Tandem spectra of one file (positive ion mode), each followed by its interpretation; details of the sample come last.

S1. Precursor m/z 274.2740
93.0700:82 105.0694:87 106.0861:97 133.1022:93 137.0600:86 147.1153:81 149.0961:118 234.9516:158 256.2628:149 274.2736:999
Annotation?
Best ion formula, uncertain: C16H36NO2+. Observed at 5.2 min.

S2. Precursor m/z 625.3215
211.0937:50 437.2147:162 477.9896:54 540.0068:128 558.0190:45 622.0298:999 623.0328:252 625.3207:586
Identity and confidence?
Best ion formula, uncertain: C30H50NaO12+. This scan alone may not settle the call. Some main peaks are unassigned, so the spectrum may be mixed. Observed at 5.8 min.

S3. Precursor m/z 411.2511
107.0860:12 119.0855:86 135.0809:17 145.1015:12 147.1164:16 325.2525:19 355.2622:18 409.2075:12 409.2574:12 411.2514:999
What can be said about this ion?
[M+Na]+ of C24H36O4; a weak lead is 3,12-Diketocholanic acid, CC(CCC(=O)O)C1CCC2C3CCC4CC(=O)CCC4(C)C3CC(=O)C12C or something close to it. Likely class: Steroids and steroid derivatives. This scan alone may not settle the call. Observed at 5.7 min.
Chance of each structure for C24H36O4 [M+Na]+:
- 36% 3,12-Diketocholanic acid, CC(CCC(=O)O)C1CCC2C3CCC4CC(=O)CCC4(C)C3CC(=O)C12C
- 5% 3,7-Diketocholanic acid, CC(CCC(=O)O)C1CCC2C3C(=O)CC4CC(=O)CCC4(C)C3CCC12C
- 59% none of these
Peaks:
- 107.0860 C8H11+
- 119.0855 C9H11+
- 135.0809 C9H11O+
- 145.1015 C11H13+
- 147.1164 C11H15+
- 325.2525 C23H33O+ (loss of CH3NaO3)
- 411.2514 precursor

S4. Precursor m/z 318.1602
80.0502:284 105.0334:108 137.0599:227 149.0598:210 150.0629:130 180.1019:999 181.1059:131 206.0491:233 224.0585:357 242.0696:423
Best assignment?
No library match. Formula: undetermined. Small ions: 80.0502 C5H6N+. Observed at 5.3 min.

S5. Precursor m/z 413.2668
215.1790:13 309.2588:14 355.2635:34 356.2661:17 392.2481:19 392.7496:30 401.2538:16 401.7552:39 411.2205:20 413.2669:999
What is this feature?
The ion is C24H38NaO4+. Likely class: Steroids and steroid derivatives. Observed at 5.6 min.
Peaks:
- 215.1790 C16H23+ (loss of C8H15NaO4)
- 309.2588 C23H33+ (loss of CH5NaO4)
- 355.2635 C24H35O2+ (loss of H3NaO2)
- 356.2661 C22H37NaO2+•
- 413.2669 precursor

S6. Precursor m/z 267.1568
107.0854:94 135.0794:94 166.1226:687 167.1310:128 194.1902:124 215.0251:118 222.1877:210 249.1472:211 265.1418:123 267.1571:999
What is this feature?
Best ion formula, uncertain: C15H23O4+. This scan alone may not settle the call. Observed at 5.8 min.

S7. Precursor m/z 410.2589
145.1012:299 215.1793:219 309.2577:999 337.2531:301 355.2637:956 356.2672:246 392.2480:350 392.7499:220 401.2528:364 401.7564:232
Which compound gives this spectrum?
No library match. Formula: undetermined. Losses from the precursor: H2O to 392.2480. Small ions: 145.1012 C11H13+. Observed at 5.6 min.

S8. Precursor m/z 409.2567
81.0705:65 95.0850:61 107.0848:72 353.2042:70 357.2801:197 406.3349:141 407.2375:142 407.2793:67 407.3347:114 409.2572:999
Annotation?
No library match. Formula: undetermined. Small ions: 107.0848 C8H11+, 95.0850 C7H11+, 81.0705 C6H9+. Observed at 5.5 min.

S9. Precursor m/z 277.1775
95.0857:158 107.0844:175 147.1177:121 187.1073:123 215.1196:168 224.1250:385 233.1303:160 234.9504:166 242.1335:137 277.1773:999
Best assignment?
Likely formula C15H26O3 ([M+Na]+, ion C15H26NaO3+). Observed at 5.3 min.

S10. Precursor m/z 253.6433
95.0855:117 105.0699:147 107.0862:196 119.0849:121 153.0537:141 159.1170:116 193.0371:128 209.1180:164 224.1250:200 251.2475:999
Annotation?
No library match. Formula: undetermined. Observed at 5.4 min.

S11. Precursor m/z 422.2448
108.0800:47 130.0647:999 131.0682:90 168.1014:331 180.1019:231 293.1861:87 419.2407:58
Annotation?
Likely formula C25H31N3O3 ([M+H]+, ion C25H32N3O3+). Observed at 5.1 min.
Peaks:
- 108.0800 C7H10N+
- 130.0647 C9H8N+
- 168.1014 C9H14NO2+
- 180.1019 C10H14NO2+
- 293.1861 C16H25N2O3+ (loss of C9H7N)

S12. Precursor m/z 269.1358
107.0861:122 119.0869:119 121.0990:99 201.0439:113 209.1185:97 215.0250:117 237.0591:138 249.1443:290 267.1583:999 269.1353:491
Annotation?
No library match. Formula: undetermined. Small ions: 107.0861 C8H11+. Observed at 5.4 min.

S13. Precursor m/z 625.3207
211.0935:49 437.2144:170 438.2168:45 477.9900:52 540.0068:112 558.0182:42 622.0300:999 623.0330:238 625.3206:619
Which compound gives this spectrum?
Best ion formula, uncertain: C30H50NaO12+. This scan alone may not settle the call. Some main peaks are unassigned, so the spectrum may be mixed. Observed at 5.8 min.

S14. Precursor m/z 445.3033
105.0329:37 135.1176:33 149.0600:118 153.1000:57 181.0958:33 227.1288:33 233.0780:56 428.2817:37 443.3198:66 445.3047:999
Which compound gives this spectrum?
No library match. Formula: undetermined. Small ions: 135.1176 C10H15+. Observed at 5.1 min.

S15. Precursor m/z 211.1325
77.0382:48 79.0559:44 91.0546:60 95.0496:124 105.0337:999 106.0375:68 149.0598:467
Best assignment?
Likely formula C12H18O3 ([M+H]+, ion C12H19O3+). Observed at 5.0 min.
Peaks:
- 77.0382 C6H5+ (loss of C6H14O3)
- 91.0546 C7H7+ (loss of C5H12O3)
- 95.0496 C6H7O+ (loss of C6H12O2)
- 105.0337 C7H5O+ (loss of C5H14O2)
- 149.0598 C9H9O2+ (loss of C3H10O)

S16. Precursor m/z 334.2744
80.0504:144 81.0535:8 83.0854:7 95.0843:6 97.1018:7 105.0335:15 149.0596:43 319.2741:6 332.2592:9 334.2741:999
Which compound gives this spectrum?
[M]+ of C21H36NO2; a weak lead is 16-pyridin-1-ium-1-ylhexadecanoic acid, O=C(O)CCCCCCCCCCCCCCC[n+]1ccccc1 or something close to it. Observed at 5.2 min.
Chance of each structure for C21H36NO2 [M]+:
- 69% 16-pyridin-1-ium-1-ylhexadecanoic acid, O=C(O)CCCCCCCCCCCCCCC[n+]1ccccc1
- 31% none of these
Peaks:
- 80.0504 C5H6N+
- 83.0854 C6H11+
- 95.0843 C7H11+
- 97.1018 C7H13+
- 105.0335 C7H5O+
- 149.0596 C9H9O2+ (loss of C12H27N)
- 334.2741 precursor

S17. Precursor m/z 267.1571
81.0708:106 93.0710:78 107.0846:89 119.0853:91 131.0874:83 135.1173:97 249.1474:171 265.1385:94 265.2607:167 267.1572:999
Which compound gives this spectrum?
Best ion formula, uncertain: C15H23O4+. This scan alone may not settle the call. Observed at 5.5 min.

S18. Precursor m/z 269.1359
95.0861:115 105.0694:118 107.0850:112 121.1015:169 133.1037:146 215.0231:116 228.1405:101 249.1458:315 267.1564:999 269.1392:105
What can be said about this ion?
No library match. Formula: undetermined. Small ions: 107.0850 C8H11+, 105.0694 C8H9+, 95.0861 C7H11+. Observed at 5.3 min.

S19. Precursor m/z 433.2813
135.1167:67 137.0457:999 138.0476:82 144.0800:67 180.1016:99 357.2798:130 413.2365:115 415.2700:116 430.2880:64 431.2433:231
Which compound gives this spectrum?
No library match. Ranked ion formulas (unconfirmed): C23H37N4O4+ (score 0.13, explains 68%). Losses from the precursor: H2O to 415.2700. Small ions: 144.0800 C10H10N+, 135.1167 C10H15+. Observed at 5.5 min.

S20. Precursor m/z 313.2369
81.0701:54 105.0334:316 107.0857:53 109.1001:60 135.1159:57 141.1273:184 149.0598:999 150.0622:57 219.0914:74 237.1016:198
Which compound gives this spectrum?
Best ion formula, uncertain: C18H33O4+. Observed at 5.1 min.
Peaks:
- 81.0701 C6H9+
- 105.0334 C7H5O+
- 107.0857 C8H11+
- 109.1001 C8H13+
- 135.1159 C10H15+ (loss of C8H18O4)
- 141.1273 C9H17O+ (loss of C9H16O3)
- 149.0598 C9H9O2+ (loss of C9H24O2)

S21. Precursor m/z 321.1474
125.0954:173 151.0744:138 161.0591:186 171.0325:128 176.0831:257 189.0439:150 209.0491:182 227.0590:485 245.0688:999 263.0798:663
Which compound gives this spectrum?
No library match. Formula: undetermined. Observed at 5.8 min.

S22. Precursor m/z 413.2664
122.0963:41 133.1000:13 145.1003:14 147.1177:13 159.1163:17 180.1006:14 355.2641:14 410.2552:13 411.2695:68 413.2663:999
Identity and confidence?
Likely formula C24H38O4 ([M+Na]+, ion C24H38NaO4+). Observed at 5.4 min.

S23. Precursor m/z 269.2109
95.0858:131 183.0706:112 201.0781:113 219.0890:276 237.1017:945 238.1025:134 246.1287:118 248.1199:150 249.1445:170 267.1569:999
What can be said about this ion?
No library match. Formula: undetermined. Small ions: 95.0858 C7H11+. Observed at 5.2 min.

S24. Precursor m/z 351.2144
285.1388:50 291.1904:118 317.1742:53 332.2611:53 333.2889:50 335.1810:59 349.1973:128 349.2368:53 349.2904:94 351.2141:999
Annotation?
Best ion formula, uncertain: C20H31O5+. This scan alone may not settle the call. Observed at 5.5 min.

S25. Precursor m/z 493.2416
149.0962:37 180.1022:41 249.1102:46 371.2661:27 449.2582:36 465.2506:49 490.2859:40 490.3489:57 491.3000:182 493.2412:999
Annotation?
Best ion formula, uncertain: C24H38NaO9+. This scan alone may not settle the call. Observed at 5.3 min.

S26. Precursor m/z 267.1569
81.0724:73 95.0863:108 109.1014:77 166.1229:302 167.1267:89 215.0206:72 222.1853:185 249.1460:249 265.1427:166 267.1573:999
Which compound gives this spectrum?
The ion is C15H23O4+. This scan alone may not settle the call. Observed at 5.9 min.

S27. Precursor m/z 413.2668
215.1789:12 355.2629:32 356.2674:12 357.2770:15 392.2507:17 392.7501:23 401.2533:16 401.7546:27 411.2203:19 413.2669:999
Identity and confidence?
Tentatively 12-Ketolithocholic acid, CC(CCC(=O)O)C1CCC2C3CCC4CC(O)CCC4(C)C3CC(=O)C12C (C24H38O4, [M+Na]+). Likely class: Steroids and steroid derivatives. Observed at 5.6 min.
Chance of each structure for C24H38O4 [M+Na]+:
- 54% 12-Ketolithocholic acid, CC(CCC(=O)O)C1CCC2C3CCC4CC(O)CCC4(C)C3CC(=O)C12C
- 11% 3a,7k-chenodeoxy-cholic-acid, CC(CCC(=O)O)C1CCC2C3C(=O)CC4CC(O)CCC4(C)C3CCC12C
- 4% 7beta-Hydroxy-12-oxo-5beta-cholan-24-oic Acid, CC(CCC(=O)O)C1CCC2C3C(O)CC4CCCCC4(C)C3CC(=O)C12C
- 31% none of these
Peaks:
- 215.1789 C16H23+ (loss of C8H15NaO4)
- 355.2629 C24H35O2+ (loss of H3NaO2)
- 413.2669 precursor

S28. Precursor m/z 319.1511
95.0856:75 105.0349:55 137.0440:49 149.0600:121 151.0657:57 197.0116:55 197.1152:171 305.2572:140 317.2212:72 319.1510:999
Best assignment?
Best ion formula, uncertain: C16H24NaO5+. Observed at 5.1 min.

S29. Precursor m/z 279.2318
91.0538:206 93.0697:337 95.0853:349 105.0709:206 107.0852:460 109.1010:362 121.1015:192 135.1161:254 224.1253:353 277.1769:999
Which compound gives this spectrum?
The ion is C18H31O2+. Observed at 5.5 min.
Peaks:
- 91.0538 C7H7+ (loss of C11H24O2)
- 93.0697 C7H9+ (loss of C11H22O2)
- 95.0853 C7H11+ (loss of C11H20O2)
- 107.0852 C8H11+ (loss of C10H20O2)
- 109.1010 C8H13+ (loss of C10H18O2)
- 121.1015 C9H13+ (loss of C9H18O2)
- 135.1161 C10H15+ (loss of C8H16O2)

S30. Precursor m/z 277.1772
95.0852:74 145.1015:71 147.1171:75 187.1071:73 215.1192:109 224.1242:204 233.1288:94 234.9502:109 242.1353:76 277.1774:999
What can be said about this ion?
Likely formula C15H26O3 ([M+Na]+, ion C15H26NaO3+). Observed at 5.3 min.

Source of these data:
Organism: Homo sapiens
Instrument: impact
Study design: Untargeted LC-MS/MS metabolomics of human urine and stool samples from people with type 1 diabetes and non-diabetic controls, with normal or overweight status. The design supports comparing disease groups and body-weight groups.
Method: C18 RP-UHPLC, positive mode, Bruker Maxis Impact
Material: Urine
Data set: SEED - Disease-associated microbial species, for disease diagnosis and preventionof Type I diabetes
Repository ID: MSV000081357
